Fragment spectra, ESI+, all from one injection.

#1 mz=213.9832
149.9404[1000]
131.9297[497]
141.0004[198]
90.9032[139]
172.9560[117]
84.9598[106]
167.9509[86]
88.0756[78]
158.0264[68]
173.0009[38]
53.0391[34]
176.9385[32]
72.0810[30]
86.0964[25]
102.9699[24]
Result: Likely inorganic or metal-containing ion. RT = 116 s

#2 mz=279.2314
219.0578[1000]
95.0854[924] C7H11+ (loss of C11H20O2)
81.0702[786] C6H9+ (loss of C12H22O2)
67.0547[628] C5H7+
279.2324[439] precursor
109.1015[398] C8H13+ (loss of C10H18O2)
204.0436[381]
123.1168[191] C9H15+ (loss of C9H16O2)
124.0871[174]
108.0447[143]
121.1008[142] C9H13+ (loss of C9H18O2)
156.0114[135]
107.0851[126] C8H11+ (loss of C10H20O2)
147.1166[121] C11H15+ (loss of C7H16O2)
137.1324[112] C10H17+ (loss of C8H14O2)
135.1170[95] C10H15+ (loss of C8H16O2)
261.2230[87]
103.0617[86]
166.1875[82]
105.0689[79]
71.0859[75] C5H11+
102.0167[73]
127.9122[72]
57.9702[70]
Result: Composition C18H31O2+; not identified further. Class: Fatty Acyls. RT = 149 s

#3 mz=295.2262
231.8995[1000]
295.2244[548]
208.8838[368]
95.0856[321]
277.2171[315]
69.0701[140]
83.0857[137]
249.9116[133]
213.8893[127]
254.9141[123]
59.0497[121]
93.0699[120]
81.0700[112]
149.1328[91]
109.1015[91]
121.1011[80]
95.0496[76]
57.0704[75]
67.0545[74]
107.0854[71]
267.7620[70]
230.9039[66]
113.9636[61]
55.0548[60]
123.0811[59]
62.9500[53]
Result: Low-mass fragments fit 149.1328 C11H17+, 123.0811 C8H11O+, 121.1011 C9H13+, 109.1015 C8H13+, 107.0854 C8H11+, 95.0856 C7H11+, 95.0496 C6H7O+, 93.0699 C7H9+, 83.0857 C6H11+, 81.0700 C6H9+, 69.0701 C5H9+, 67.0545 C5H7+, 59.0497 C3H7O+, 57.0704 C4H9+, 55.0548 C4H7+. RT = 154 s

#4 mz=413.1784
413.1773[1000] precursor
227.0899[283] C9H16NaO5+ (loss of C9H14O4)
187.0963[110] C9H15O4+
267.1202[83] C12H20NaO5+ (loss of C6H10O4)
223.8763[63]
296.1228[57]
77.9445[49]
Result: Likely formula C18H30O9 ([M+Na]+, ion C18H30NaO9+). This scan alone may not settle the call. RT = 136 s

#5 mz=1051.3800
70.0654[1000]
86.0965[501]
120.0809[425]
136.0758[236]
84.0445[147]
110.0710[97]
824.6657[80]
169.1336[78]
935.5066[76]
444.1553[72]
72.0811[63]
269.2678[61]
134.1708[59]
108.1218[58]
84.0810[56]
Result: Low-mass fragments fit 169.1336 C9H17N2O+, 136.0758 C8H10NO+, 120.0809 C8H10N+, 110.0710 C5H8N3+, 86.0965 C5H12N+, 84.0810 C5H10N+, 84.0445 C4H6NO+, 72.0811 C4H10N+, 70.0654 C4H8N+. Possible markers: 136.0758 (tyrosine immonium), 120.0809 (phenylalanine immonium), 86.0965 (leucine or isoleucine immonium). RT = 139 s

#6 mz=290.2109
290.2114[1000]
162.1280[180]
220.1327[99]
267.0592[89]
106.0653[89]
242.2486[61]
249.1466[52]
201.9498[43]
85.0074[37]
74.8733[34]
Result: Low-mass fragments fit 162.1280 C11H16N+, 106.0653 C7H8N+. RT = 150 s

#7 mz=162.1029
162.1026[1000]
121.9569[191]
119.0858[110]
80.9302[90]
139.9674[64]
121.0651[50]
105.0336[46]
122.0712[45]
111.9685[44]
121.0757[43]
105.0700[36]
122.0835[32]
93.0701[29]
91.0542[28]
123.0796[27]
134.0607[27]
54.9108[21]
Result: Best ion formula, uncertain: C9H12N3+. The call may need more than this one scan. RT = 139 s

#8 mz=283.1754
89.0597[1000] C4H9O2+ (loss of C8H18O5)
133.0859[507] C6H13O3+ (loss of C6H14O4)
283.1757[43] precursor
81.0700[39]
70.0650[37]
177.1116[35]
69.0703[32]
70.0440[25]
Result: Tentatively Hexaethylene glycol, OCCOCCOCCOCCOCCOCCO (C12H26O7, [M+H]+). Class: Organooxygen compounds. RT = 117 s.
Candidates for C12H26O7 [M+H]+, with the chance of each: Hexaethylene glycol, OCCOCCOCCOCCOCCOCCO (0.55); not listed (0.45)

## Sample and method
Instrument: Q Exactive
Sample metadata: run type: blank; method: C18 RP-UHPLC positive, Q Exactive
Data set: cheese cultures - Jan 2018
Accession: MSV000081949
